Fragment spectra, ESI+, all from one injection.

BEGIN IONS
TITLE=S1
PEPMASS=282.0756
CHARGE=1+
282.075 999 C16H12NO4+ precursor
238.087 635 C15H12NO2+ loss of CO2
222.112 356
232.928 75
210.091 68 C14H12NO+ loss of C2O3
240.910 68
152.959 65
202.149 64
219.096 64
62.041 58
END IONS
Ion formula probably C16H12NO4+. tR 32 s.
Structure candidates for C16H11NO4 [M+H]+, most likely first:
[1-(2-hydroxyphenyl)isoquinolin-4-yl] hydrogen carbonate, O=C(O)Oc1cnc(-c2ccccc2O)c2ccccc12 12%
something else 88%

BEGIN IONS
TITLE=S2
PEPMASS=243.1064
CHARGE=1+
182.054 999 C5H9N3NaO3+ loss of C2H7NO
139.048 458 C4H8N2NaO2+ loss of C3H8N2O2
243.107 324 C7H16N4NaO4+ precursor
168.074 76 C5H11N3NaO2+ loss of C2H5NO2
220.905 72
98.104 60
END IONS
Ion formula probably C7H16N4NaO4+. This ion alone may not settle the call. tR 26 s.

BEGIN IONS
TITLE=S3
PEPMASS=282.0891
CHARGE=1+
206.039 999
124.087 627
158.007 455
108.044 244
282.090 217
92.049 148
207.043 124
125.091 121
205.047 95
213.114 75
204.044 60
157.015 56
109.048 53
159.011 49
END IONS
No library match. No confident formula. tR 137 s.

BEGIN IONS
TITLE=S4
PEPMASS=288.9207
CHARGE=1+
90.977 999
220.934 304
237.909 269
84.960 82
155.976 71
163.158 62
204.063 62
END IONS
Reads as inorganic or metal-containing ion. tR 128 s.

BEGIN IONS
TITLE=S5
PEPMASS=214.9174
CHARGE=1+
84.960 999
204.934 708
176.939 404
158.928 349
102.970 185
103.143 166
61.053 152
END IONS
Reads as inorganic or metal-containing ion. tR 53 s.

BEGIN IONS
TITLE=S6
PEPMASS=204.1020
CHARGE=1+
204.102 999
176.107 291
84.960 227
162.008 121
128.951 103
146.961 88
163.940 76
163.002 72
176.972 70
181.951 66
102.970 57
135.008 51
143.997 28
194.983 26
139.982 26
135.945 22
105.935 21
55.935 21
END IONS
Ion formula probably C12H14NO2+. tR 48 s.

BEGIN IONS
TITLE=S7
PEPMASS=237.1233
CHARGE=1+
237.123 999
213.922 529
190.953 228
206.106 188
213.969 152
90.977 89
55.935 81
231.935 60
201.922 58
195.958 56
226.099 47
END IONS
Ion formula probably C12H17N2O3+. tR 28 s.

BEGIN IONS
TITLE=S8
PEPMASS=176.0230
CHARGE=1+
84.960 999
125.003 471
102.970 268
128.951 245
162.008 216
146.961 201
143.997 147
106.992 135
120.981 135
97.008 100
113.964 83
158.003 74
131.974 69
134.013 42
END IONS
Reads as inorganic or metal-containing ion. tR 19 s.

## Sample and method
Organism: Rattus norvegicus
Acquired on: maXis
Study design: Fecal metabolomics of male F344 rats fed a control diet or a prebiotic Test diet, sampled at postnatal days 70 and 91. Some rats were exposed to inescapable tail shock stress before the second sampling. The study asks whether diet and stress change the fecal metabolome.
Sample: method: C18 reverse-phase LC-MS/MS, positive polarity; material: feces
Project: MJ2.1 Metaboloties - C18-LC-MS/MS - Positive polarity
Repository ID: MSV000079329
